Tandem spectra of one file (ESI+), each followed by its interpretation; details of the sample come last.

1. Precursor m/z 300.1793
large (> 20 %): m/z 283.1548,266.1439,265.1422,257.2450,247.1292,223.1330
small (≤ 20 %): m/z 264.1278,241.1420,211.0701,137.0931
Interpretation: Tentative composition C15H26NO5+. Elutes at 3.3 min.
Annotated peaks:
  m/z 223.1330 C13H19O3+ loss of C2H7NO2
  m/z 241.1420 C13H21O4+ loss of C2H5NO
  m/z 247.1292 C15H19O3+ loss of 2 H2O + NH3
  m/z 265.1422 C15H21O4+ loss of H2O + NH3
  m/z 283.1548 C15H23O5+ loss of NH3

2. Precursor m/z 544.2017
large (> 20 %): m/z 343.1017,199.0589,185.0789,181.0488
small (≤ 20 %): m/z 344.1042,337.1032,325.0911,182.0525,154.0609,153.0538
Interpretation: [M+NH4]+ of C24H30O13; a weak lead is COc1cc(C(=O)OCC2OC(Oc3cc(OC)c(OC)c(OC)c3)C(O)C(O)C2O)cc(OC)c1O or something close to it. Elutes at 3.2 min.
Candidates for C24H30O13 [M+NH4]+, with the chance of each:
  COc1cc(C(=O)OCC2OC(Oc3cc(OC)c(OC)c(OC)c3)C(O)C(O)C2O)cc(OC)c1O (38%)
  none of these (62%)
Annotated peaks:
  m/z 153.0538 C8H9O3+
  m/z 181.0488 C9H9O4+
  m/z 185.0789 C9H13O4+
  m/z 199.0589 C9H11O5+
  m/z 325.0911 C15H17O8+
  m/z 343.1017 C15H19O9+

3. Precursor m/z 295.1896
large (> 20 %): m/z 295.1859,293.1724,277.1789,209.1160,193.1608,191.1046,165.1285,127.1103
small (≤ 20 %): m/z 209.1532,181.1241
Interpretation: Tentative composition C17H27O4+. Elutes at 3.7 min.
Annotated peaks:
  m/z 127.1103 C8H15O+ loss of C9H12O3
  m/z 191.1046 C12H15O2+ loss of C5H12O2
  m/z 209.1160 C12H17O3+ loss of C5H10O
  m/z 209.1532 C13H21O2+ loss of C4H6O2
  m/z 277.1789 C17H25O3+ loss of H2O
  m/z 295.1859 C17H27O4+ (precursor)

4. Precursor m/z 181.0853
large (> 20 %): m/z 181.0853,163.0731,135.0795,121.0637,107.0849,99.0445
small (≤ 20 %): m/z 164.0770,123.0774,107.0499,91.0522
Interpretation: C10H13O3+; most likely C10H12O3 as [M+H]+. No structure assigned. Elutes at 3.7 min.
Annotated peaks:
  m/z 91.0522 C7H7+ loss of C3H6O3
  m/z 99.0445 C5H7O2+ loss of C5H6O
  m/z 107.0499 C7H7O+ loss of C3H6O2
  m/z 107.0849 C8H11+ loss of C2H2O3
  m/z 121.0637 C8H9O+ loss of C2H4O2
  m/z 135.0795 C9H11O+ loss of CH2O2
  m/z 163.0731 C10H11O2+ loss of H2O
  m/z 181.0853 C10H13O3+ (precursor)

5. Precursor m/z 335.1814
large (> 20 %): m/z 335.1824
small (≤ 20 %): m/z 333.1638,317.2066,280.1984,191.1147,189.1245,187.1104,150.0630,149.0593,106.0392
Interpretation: Tentative composition C17H28NaO5+. This ion alone may not settle the call. Elutes at 3.7 min.
Annotated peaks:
  m/z 149.0593 C9H9O2+ loss of C8H19NaO3
  m/z 187.1104 C11H16NaO+ loss of C6H12O4
  m/z 189.1245 C11H18NaO+ loss of C6H10O4
  m/z 335.1824 C17H28NaO5+ (precursor)

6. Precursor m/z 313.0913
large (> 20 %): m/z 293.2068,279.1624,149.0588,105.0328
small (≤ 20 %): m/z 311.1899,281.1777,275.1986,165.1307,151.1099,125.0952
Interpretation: Tentative composition C14H17O8+. The call may need more than this one scan. Elutes at 3.5 min.
Annotated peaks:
  m/z 105.0328 C7H5O+
  m/z 125.0952 C8H13O+ loss of C6H4O7
  m/z 149.0588 C9H9O2+ loss of C5H8O6
  m/z 151.1099 C10H15O+ loss of C4H2O7

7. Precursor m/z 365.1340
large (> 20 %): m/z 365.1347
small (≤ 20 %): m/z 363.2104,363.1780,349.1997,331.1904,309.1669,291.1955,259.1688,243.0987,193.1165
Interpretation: Tentative composition C20H22NaO5+. This ion alone may not settle the call. Elutes at 3.5 min.

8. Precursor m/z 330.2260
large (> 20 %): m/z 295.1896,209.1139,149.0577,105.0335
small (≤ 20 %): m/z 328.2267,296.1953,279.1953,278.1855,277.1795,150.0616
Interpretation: Tentative composition C17H32NO5+. A better scan would help confirm this. Elutes at 3.7 min.
Annotated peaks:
  m/z 105.0335 C7H5O+
  m/z 149.0577 C9H9O2+ loss of C8H23NO3
  m/z 277.1795 C17H25O3+ loss of 2 H2O + NH3
  m/z 295.1896 C17H27O4+ loss of H2O + NH3

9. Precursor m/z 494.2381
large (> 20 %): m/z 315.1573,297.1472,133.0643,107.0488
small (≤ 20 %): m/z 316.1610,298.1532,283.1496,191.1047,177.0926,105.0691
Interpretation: [M+NH4]+ of C25H32O9; a weak lead is O=C(CCc1ccc(O)cc1)CC(CCc1ccc(O)cc1)OC1OC(CO)C(O)C(O)C1O or something close to it. Elutes at 3.2 min.
Candidates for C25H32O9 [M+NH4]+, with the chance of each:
  O=C(CCc1ccc(O)cc1)CC(CCc1ccc(O)cc1)OC1OC(CO)C(O)C(O)C1O (58%)
  none of these (42%)
Annotated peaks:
  m/z 105.0691 C8H9+
  m/z 107.0488 C7H7O+
  m/z 133.0643 C9H9O+
  m/z 191.1047 C12H15O2+
  m/z 297.1472 C19H21O3+ loss of C6H15NO6
  m/z 315.1573 C19H23O4+ loss of C6H13NO5

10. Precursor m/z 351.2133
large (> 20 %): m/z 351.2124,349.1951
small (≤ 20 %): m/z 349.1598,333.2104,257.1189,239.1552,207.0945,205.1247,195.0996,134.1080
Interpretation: Tentative composition C18H32NaO5+. This ion alone may not settle the call. Elutes at 3.7 min.

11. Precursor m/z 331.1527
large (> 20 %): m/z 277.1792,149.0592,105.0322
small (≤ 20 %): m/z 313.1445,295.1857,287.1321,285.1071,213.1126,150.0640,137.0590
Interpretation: Tentative composition C19H23O5+. Elutes at 3.3 min.
Annotated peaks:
  m/z 105.0322 C7H5O+
  m/z 137.0590 C8H9O2+ loss of C11H14O3
  m/z 149.0592 C9H9O2+ loss of C10H14O3
  m/z 213.1126 C11H17O4+ loss of C8H6O
  m/z 285.1071 C17H17O4+ loss of C2H6O
  m/z 313.1445 C19H21O4+ loss of H2O

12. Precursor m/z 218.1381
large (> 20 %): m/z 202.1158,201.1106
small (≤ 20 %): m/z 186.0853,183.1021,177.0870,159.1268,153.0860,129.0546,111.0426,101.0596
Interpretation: Tentative composition C10H20NO4+. Elutes at 3.4 min.
Annotated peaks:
  m/z 101.0596 C5H9O2+ loss of C5H11NO2
  m/z 111.0426 C6H7O2+ loss of C4H13NO2
  m/z 129.0546 C6H9O3+ loss of C4H11NO
  m/z 183.1021 C10H15O3+ loss of H2O + NH3
  m/z 201.1106 C10H17O4+ loss of NH3

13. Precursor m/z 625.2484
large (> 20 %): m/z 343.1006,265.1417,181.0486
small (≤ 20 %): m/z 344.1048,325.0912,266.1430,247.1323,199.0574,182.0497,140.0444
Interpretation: [M+H]+ of C30H40O14; a weak lead is COc1cc(C(=O)OCC2OC(OC3CC4(C)COC(C)(C3)C4(O)C=CC(C)=CC(=O)O)C(O)C(O)C2O)cc(OC)c1O or something close to it. Elutes at 3.3 min.
Candidates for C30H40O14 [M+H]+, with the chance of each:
  COc1cc(C(=O)OCC2OC(OC3CC4(C)COC(C)(C3)C4(O)C=CC(C)=CC(=O)O)C(O)C(O)C2O)cc(OC)c1O (60%)
  none of these (40%)
Annotated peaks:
  m/z 181.0486 C9H9O4+
  m/z 199.0574 C9H11O5+
  m/z 247.1323 C15H19O3+
  m/z 265.1417 C15H21O4+
  m/z 325.0912 C15H17O8+
  m/z 343.1006 C15H19O9+

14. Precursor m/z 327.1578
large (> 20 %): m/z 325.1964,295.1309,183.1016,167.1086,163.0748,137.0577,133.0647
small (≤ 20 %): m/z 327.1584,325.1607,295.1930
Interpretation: The ion is C20H23O4+. Elutes at 3.2 min.

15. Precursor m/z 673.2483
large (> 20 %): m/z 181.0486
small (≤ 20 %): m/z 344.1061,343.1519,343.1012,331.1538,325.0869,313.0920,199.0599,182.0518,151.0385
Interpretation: C34H41O14+; most likely C34H40O14 as [M+H]+. No structure assigned. Elutes at 3.4 min.
Annotated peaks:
  m/z 151.0385 C8H7O3+
  m/z 181.0486 C9H9O4+
  m/z 199.0599 C9H11O5+
  m/z 313.0920 C14H17O8+
  m/z 331.1538 C19H23O5+
  m/z 343.1012 C15H19O9+
  m/z 343.1519 C20H23O5+

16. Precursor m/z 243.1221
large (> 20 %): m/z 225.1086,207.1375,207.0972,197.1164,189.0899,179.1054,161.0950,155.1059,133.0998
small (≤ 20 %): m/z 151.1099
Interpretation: Tentative composition C12H19O5+. Elutes at 3.4 min.
Annotated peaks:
  m/z 133.0998 C10H13+ loss of C2H6O5
  m/z 151.1099 C10H15O+ loss of C2H4O4
  m/z 155.1059 C9H15O2+ loss of C3H4O3
  m/z 161.0950 C11H13O+ loss of CH6O4
  m/z 179.1054 C11H15O2+ loss of CH2O2 + H2O
  m/z 189.0899 C12H13O2+ loss of 3 H2O
  m/z 197.1164 C11H17O3+ loss of CH2O2
  m/z 225.1086 C12H17O4+ loss of H2O

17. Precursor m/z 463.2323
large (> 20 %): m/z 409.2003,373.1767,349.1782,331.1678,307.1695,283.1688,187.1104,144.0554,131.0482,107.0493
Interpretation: C25H35O8+; most likely C25H34O8 as [M+H]+. No structure assigned. Elutes at 3.5 min.
Candidates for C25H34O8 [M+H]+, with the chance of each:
  OCC1OC(OC(CCCCc2ccc(O)cc2)CCc2ccc(O)cc2)C(O)C(O)C1O (10%)
  none of these (90%)
Annotated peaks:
  m/z 107.0493 C7H7O+
  m/z 131.0482 C9H7O+
  m/z 187.1104 C13H15O+
  m/z 283.1688 C19H23O2+ loss of C6H12O6
  m/z 331.1678 C23H23O2+ loss of C2H12O6
  m/z 349.1782 C23H25O3+ loss of C2H10O5
  m/z 373.1767 C25H25O3+ loss of H10O5
  m/z 409.2003 C25H29O5+ loss of 3 H2O

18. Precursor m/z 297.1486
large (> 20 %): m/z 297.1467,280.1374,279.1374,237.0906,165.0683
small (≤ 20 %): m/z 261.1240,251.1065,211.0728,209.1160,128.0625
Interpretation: Tentative composition C19H21O3+. Elutes at 3.8 min.
Candidates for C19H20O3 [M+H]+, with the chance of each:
  Cryptotanshinone, CC1COC2=C1C(=O)C(=O)c1c2ccc2c1CCCC2(C)C (15%)
  C=CCc1ccc(O)c(-c2cc(CC=C)cc(CO)c2O)c1 (4%)
  none of these (81%)
Annotated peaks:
  m/z 165.0683 C13H9+ loss of C6H12O3
  m/z 209.1160 C12H17O3+ loss of C7H4
  m/z 211.0728 C14H11O2+ loss of C5H10O
  m/z 237.0906 C16H13O2+ loss of C3H8O
  m/z 251.1065 C17H15O2+ loss of C2H6O
  m/z 261.1240 C19H17O+ loss of 2 H2O
  m/z 279.1374 C19H19O2+ loss of H2O
  m/z 297.1467 C19H21O3+ (precursor)

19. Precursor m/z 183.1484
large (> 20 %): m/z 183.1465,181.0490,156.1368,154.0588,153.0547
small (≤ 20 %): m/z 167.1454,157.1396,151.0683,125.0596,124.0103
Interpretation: Tentative composition C10H19N2O+. A better scan would help confirm this. Much of the strong signal is not assigned to this ion. Elutes at 3.2 min.

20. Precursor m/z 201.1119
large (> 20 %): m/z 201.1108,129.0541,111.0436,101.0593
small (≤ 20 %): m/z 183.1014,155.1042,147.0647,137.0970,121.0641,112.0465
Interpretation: Tentative composition C10H17O4+. Elutes at 3.4 min.
Candidates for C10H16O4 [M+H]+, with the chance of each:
  1,6-dioxacyclododecane-7,12-dione, O=C1CCCCC(=O)OCCCCO1 (18%)
  3-methyl-1,5-dioxacycloundecane-6,11-dione, CC1COC(=O)CCCCC(=O)OC1 (7%)
  2,3-dimethyl-1,4-dioxecane-5,10-dione, CC1OC(=O)CCCCC(=O)OC1C (4%)
  2,2-dimethyl-1,4-dioxecane-5,10-dione, CC1(C)COC(=O)CCCCC(=O)O1 (4%)
  none of these (67%)
Annotated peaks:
  m/z 101.0593 C5H9O2+ loss of C5H8O2
  m/z 111.0436 C6H7O2+ loss of C4H10O2
  m/z 121.0641 C8H9O+ loss of C2H8O3
  m/z 129.0541 C6H9O3+ loss of C4H8O
  m/z 137.0970 C9H13O+ loss of CH2O2 + H2O
  m/z 147.0647 C6H11O4+ loss of C4H6
  m/z 155.1042 C9H15O2+ loss of CH2O2
  m/z 183.1014 C10H15O3+ loss of H2O
  m/z 201.1108 C10H17O4+ (precursor)

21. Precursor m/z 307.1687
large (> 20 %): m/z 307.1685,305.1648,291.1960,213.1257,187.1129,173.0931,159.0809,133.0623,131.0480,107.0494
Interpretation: The ion is C21H23O2+. A better scan would help confirm this. Elutes at 3.5 min.
Annotated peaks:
  m/z 107.0494 C7H7O+
  m/z 131.0480 C9H7O+ loss of C12H16O
  m/z 133.0623 C9H9O+ loss of C12H14O
  m/z 159.0809 C11H11O+ loss of C10H12O
  m/z 173.0931 C12H13O+ loss of C9H10O
  m/z 213.1257 C15H17O+ loss of C6H6O

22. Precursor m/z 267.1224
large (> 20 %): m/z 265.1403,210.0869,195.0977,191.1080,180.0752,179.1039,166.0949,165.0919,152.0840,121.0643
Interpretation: C14H19O5+; most likely C14H18O5 as [M+H]+. No structure assigned. A better scan would help confirm this. Elutes at 3.4 min.
Annotated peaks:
  m/z 121.0643 C8H9O+ loss of C6H10O4
  m/z 165.0919 C10H13O2+ loss of C4H6O3
  m/z 179.1039 C11H15O2+ loss of C3H4O3

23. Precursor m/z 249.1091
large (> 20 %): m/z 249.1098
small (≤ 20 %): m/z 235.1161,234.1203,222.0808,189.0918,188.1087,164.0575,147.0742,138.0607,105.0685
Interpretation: The ion is C12H18NaO4+. This ion alone may not settle the call. Elutes at 3.6 min.

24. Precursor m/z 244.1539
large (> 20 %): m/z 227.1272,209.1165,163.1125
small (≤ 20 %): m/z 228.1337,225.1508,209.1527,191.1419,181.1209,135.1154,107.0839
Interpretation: Tentative composition C12H22NO4+. Elutes at 3.6 min.
Annotated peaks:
  m/z 107.0839 C8H11+ loss of C4H11NO4
  m/z 135.1154 C10H15+ loss of C2H7NO4
  m/z 163.1125 C11H15O+ loss of CH7NO3
  m/z 181.1209 C11H17O2+ loss of CH5NO2
  m/z 209.1165 C12H17O3+ loss of H2O + NH3
  m/z 227.1272 C12H19O4+ loss of NH3

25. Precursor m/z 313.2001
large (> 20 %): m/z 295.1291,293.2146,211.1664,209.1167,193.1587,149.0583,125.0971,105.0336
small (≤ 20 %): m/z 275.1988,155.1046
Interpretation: Tentative composition C17H29O5+. Elutes at 3.8 min.
Candidates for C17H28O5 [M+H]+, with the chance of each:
  Arteether, CCOC1OC2OC3(C)CCC4C(C)CCC(C1C)C24OO3 (30%)
  none of these (70%)
Annotated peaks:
  m/z 105.0336 C7H5O+
  m/z 125.0971 C8H13O+ loss of C9H16O4
  m/z 149.0583 C9H9O2+ loss of C8H20O3
  m/z 155.1046 C9H15O2+ loss of C8H14O3
  m/z 193.1587 C13H21O+ loss of C4H8O4
  m/z 209.1167 C12H17O3+ loss of C5H12O2
  m/z 211.1664 C13H23O2+ loss of C4H6O3

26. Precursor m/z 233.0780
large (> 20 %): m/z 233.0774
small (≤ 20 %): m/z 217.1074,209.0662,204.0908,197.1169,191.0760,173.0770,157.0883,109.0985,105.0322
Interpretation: The ion is C11H14NaO4+. This ion alone may not settle the call. Elutes at 3.2 min.

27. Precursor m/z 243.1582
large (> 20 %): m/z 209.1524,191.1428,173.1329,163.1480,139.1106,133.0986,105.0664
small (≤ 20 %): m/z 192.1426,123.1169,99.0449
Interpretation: Tentative composition C13H23O4+. A better scan would help confirm this. Elutes at 3.6 min.

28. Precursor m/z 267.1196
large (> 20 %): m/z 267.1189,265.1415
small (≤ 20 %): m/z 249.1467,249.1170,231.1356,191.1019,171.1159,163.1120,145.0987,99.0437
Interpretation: Tentative composition C14H19O5+. A better scan would help confirm this. Elutes at 3.3 min.

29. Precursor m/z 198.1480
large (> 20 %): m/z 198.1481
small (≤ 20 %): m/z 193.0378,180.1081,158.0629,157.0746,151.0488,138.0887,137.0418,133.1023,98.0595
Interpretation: Tentative composition C11H20NO2+. Elutes at 3.6 min.

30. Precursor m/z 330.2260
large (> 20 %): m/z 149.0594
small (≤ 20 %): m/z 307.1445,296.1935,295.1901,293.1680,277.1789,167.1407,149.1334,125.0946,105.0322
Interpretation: Tentative composition C17H32NO5+. Elutes at 3.4 min.
Annotated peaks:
  m/z 105.0322 C7H5O+
  m/z 125.0946 C8H13O+
  m/z 149.0594 C9H9O2+ loss of C8H23NO3
  m/z 149.1334 C11H17+ loss of C6H15NO5
  m/z 167.1407 C11H19O+ loss of C6H13NO4
  m/z 277.1789 C17H25O3+ loss of 2 H2O + NH3
  m/z 295.1901 C17H27O4+ loss of H2O + NH3

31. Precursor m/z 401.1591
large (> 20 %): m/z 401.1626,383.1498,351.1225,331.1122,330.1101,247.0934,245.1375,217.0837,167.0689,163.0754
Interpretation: [M+H-H2O]+ of C22H26O8; a weak lead is syringaresinol, COc1cc(C2OCC3C(c4cc(OC)c(O)c(OC)c4)OCC23)cc(OC)c1O or something close to it. Elutes at 3.6 min.
Candidates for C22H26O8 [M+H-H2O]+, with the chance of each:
  syringaresinol, COc1cc(C2OCC3C(c4cc(OC)c(O)c(OC)c4)OCC23)cc(OC)c1O (34%)
  none of these (66%)
Annotated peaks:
  m/z 163.0754 C10H11O2+
  m/z 167.0689 C9H11O3+
  m/z 217.0837 C13H13O3+ loss of C9H12O4
  m/z 247.0934 C14H15O4+ loss of C8H10O3
  m/z 331.1122 C18H19O6+ loss of C4H6O
  m/z 351.1225 C21H19O5+ loss of CH6O2
  m/z 383.1498 C22H23O6+ loss of H2O

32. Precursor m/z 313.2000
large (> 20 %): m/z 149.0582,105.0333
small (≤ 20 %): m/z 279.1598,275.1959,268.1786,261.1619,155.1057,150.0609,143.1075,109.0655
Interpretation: Tentative composition C17H29O5+. Elutes at 3.4 min.
Candidates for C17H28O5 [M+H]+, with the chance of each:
  Arteether, CCOC1OC2OC3(C)CCC4C(C)CCC(C1C)C24OO3 (25%)
  none of these (75%)
Annotated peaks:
  m/z 105.0333 C7H5O+
  m/z 109.0655 C7H9O+
  m/z 143.1075 C8H15O2+ loss of C9H14O3
  m/z 149.0582 C9H9O2+ loss of C8H20O3
  m/z 155.1057 C9H15O2+ loss of C8H14O3
  m/z 279.1598 C16H23O4+ loss of CH6O

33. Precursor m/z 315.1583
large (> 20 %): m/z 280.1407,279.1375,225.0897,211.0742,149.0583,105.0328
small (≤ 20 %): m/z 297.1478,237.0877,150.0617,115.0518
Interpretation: Likely calcium adduct ion: CaC13H27N2O4+. Elutes at 3.4 min.

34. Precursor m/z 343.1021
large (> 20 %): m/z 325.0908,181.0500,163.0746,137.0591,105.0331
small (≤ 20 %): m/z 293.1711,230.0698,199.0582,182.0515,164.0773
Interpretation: C15H19O9+; most likely C15H20O10 as [M+H-H2O]+. No structure assigned. A better scan would help confirm this. Elutes at 3.2 min.
Candidates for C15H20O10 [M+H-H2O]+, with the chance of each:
  COc1cc(C(=O)OCC2OC(O)C(O)C(O)C2O)cc(OC)c1O (25%)
  Benzoic acid + 1O, 2MeO, O-Hex, COc1cc(C(=O)OC2OC(CO)C(O)C(O)C2O)cc(OC)c1O (7%)
  Glucosyringic acid, COc1cc(C(=O)O)cc(OC)c1OC1OC(CO)C(O)C(O)C1O (6%)
  none of these (62%)
Annotated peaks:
  m/z 105.0331 C7H5O+
  m/z 137.0591 C8H9O2+
  m/z 163.0746 C10H11O2+ loss of C5H8O7
  m/z 181.0500 C9H9O4+ loss of C6H10O5
  m/z 199.0582 C9H11O5+ loss of C6H8O4
  m/z 325.0908 C15H17O8+ loss of H2O

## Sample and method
Sample origin: Homo sapiens
Instrument: maXis
Preparation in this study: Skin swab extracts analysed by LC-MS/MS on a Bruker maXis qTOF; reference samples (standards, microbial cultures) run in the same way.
Material: skin swab
Data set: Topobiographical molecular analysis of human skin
